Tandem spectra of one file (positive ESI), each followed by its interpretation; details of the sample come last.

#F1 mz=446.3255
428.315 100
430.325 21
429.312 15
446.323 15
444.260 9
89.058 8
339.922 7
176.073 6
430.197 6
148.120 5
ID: Best ion formula, uncertain: C27H44NO4+. It comes off at 237 s.
Assigned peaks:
- 428.315: C27H42NO3+ (H2O lost)
- 446.323: C27H44NO4+ precursor

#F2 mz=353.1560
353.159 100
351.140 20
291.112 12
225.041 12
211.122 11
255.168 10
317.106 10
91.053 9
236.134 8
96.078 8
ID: Best ion formula, uncertain: C16H26NaO7+. This scan alone may not settle the call. It comes off at 243 s.

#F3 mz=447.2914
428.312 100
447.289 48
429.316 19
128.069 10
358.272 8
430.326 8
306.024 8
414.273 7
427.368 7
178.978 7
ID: Best ion formula, uncertain: C21H44NaO8+. Another ion of the same compound would help confirm this. Much of the strong signal is not assigned to this ion. It comes off at 244 s.

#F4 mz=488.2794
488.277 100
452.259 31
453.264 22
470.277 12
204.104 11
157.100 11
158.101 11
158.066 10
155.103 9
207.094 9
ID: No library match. Formula: undetermined. Neutral losses: 2 H2O to 452.259. It comes off at 245 s.

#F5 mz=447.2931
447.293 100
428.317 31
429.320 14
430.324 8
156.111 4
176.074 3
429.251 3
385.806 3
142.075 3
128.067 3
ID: Best ion formula, uncertain: C21H44NaO8+. Another ion of the same compound would help confirm this. It comes off at 246 s.

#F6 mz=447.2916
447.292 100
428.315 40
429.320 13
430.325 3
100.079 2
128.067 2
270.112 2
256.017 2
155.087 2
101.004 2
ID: Best ion formula, uncertain: C21H44NaO8+. Another ion of the same compound would help confirm this. It comes off at 246 s.

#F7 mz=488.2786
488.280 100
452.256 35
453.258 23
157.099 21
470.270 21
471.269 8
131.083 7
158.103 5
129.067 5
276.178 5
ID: Best ion formula, uncertain: C23H42N3O6S+. It comes off at 246 s.
Assigned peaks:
- 276.178: C17H26NS+
- 452.256: C23H38N3O4S+ (2 H2O lost)
- 470.270: C23H40N3O5S+ (H2O lost)
- 488.280: C23H42N3O6S+ precursor

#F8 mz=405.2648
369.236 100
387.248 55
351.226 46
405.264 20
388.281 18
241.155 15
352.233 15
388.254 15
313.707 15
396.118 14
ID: The ion is C24H37O5+. Much of the strong signal is not assigned to this ion. It comes off at 249 s.

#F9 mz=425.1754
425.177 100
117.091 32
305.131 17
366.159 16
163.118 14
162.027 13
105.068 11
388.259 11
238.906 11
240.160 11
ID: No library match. Formula: undetermined. By mass alone: 117.091 C6H13O2+. It comes off at 249 s.

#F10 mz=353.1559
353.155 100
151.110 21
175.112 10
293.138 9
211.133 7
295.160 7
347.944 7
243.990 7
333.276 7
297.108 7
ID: Best ion formula, uncertain: C16H26NaO7+. It comes off at 256 s.

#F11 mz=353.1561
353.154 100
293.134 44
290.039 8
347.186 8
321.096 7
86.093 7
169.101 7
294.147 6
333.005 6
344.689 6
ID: Best ion formula, uncertain: C16H26NaO7+. This scan alone may not settle the call. It comes off at 257 s.

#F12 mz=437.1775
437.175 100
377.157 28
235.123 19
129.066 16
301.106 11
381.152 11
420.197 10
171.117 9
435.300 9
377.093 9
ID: Best ion formula, uncertain: C20H30NaO9+. It comes off at 257 s.

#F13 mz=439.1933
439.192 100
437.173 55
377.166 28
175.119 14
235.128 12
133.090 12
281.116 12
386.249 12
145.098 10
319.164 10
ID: Best ion formula, uncertain: C20H32NaO9+. This scan alone may not settle the call. It comes off at 260 s.

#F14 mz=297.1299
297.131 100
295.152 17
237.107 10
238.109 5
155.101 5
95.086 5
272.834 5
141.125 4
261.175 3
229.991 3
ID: The ion is C13H22NaO6+. This scan alone may not settle the call. It comes off at 261 s.

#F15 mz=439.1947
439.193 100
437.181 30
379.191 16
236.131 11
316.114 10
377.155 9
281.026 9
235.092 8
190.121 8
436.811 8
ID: Best ion formula, uncertain: C20H32NaO9+. This scan alone may not settle the call. It comes off at 261 s.

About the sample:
Organism: Homo sapiens
Acquired on: maXis
Study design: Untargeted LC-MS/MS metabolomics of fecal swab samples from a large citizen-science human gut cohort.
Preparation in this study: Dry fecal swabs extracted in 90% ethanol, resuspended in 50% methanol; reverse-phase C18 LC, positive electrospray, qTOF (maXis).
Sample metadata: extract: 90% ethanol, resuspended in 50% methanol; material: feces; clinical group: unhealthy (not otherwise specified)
Data set: AmericanGut3K dataset
